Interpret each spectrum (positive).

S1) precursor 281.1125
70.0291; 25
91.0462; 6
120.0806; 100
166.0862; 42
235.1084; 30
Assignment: [M+H]+ of C13H16N2O5; probably Asp-Phe, NC(CC(=O)O)C(=O)NC(Cc1ccccc1)C(=O)O or a near isomer. Class: Carboxylic acids and derivatives. Observed at 1.3 min.
Possible structures for C13H16N2O5 [M+H]+ (probability): Asp-Phe, NC(CC(=O)O)C(=O)NC(Cc1ccccc1)C(=O)O 0.38; H-phe-asp-oh, NC(Cc1ccccc1)C(=O)NC(CC(=O)O)C(=O)O 0.09; beta-aspartyl-phenylalanine, NC(CC(=O)NC(Cc1ccccc1)C(=O)O)C(=O)O 0.05; not listed 0.48
Peak assignments: 70.0291: C3H4NO+; 120.0806: C8H10N+; 166.0862: C9H12NO2+; 235.1084: C12H15N2O3+ loss of CH2O2

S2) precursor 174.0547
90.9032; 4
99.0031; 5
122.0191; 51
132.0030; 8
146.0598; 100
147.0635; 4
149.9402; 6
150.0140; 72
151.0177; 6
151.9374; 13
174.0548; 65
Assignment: Ion C10H8NO2+, likely [M+H]+ of C10H7NO2; structure open. Observed at 1.4 min.

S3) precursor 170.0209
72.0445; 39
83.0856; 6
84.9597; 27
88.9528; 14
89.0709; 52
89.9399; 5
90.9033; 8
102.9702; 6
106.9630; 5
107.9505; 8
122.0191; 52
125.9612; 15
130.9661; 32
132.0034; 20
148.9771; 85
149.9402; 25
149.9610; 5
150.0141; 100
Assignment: Reads as inorganic or metal-containing ion. Observed at 1.5 min.

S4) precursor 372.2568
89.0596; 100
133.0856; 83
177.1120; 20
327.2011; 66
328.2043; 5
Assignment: Ion C16H38NO8+, likely [M+NH4]+ of C16H34O8; structure open. Observed at 3.3 min.
Possible structures for C16H34O8 [M+NH4]+ (probability): CCOCCOCCOCCOCCOCCOCCOCCO 0.30; CCC(O)COCCOCCOCCOCCOCCOCCO 0.05; not listed 0.65
Peak assignments: 89.0596: C4H9O2+; 133.0856: C6H13O3+; 177.1120: C8H17O4+; 327.2011: C14H31O8+ loss of C2H7N

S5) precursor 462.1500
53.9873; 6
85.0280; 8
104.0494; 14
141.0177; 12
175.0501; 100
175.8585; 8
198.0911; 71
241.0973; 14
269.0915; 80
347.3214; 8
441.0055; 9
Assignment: [M+NH4]+ of C21H20N2O9; probably O=C1NC(=O)C(c2ccccc2)(c2ccc(OC3OC(C(=O)O)C(O)C(O)C3O)cc2)N1 or a near isomer. Class: Organooxygen compounds. Observed at 3.8 min.
Possible structures for C21H20N2O9 [M+NH4]+ (probability): O=C1NC(=O)C(c2ccccc2)(c2ccc(OC3OC(C(=O)O)C(O)C(O)C3O)cc2)N1 0.72; not listed 0.28
Peak assignments: 85.0280: C4H5O2+; 104.0494: C7H6N+; 141.0177: C6H5O4+; 175.0501: C9H7N2O2+; 198.0911: C13H12NO+; 241.0973: C14H13N2O2+; 269.0915: C15H13N2O3+

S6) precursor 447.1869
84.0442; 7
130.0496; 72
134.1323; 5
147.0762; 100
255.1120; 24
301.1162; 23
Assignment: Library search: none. Formula candidates: C21H27N4O7+, score 0.50. Low-mass fragments fit 147.0762 C5H11N2O3+, 130.0496 C5H8NO3+, 84.0442 C4H6NO+. Observed at 4.1 min.

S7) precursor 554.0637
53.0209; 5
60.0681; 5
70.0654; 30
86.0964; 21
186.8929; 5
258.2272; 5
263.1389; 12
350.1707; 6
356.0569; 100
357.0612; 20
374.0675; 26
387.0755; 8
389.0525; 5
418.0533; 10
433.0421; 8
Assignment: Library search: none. Formula: undetermined. Low-mass fragments fit 86.0964 C5H12N+, 70.0654 C4H8N+. Often a marker: 86.0964 (leucine or isoleucine immonium), 70.0654 (proline immonium); isomers are possible. Observed at 4.4 min.

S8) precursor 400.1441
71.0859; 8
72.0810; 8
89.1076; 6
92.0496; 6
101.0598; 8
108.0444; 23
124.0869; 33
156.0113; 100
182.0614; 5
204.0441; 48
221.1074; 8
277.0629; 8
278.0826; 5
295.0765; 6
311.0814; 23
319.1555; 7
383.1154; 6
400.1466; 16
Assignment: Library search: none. Formula: undetermined. Low-mass fragments fit 124.0869 C6H10N3+, 108.0444 C6H6NO+, 101.0598 C5H9O2+, 92.0496 C6H6N+, 89.1076 C4H13N2+, 72.0810 C4H10N+, 71.0859 C5H11+. Observed at 4.7 min.

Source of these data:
Sample origin: Homo sapiens
MS platform: Q Exactive
Extract: 80% ethanol
Method: Kinetex 2.6 um C18
Material: serum (NIST SRM 1950)
Dose: dilution factor 1
Dataset: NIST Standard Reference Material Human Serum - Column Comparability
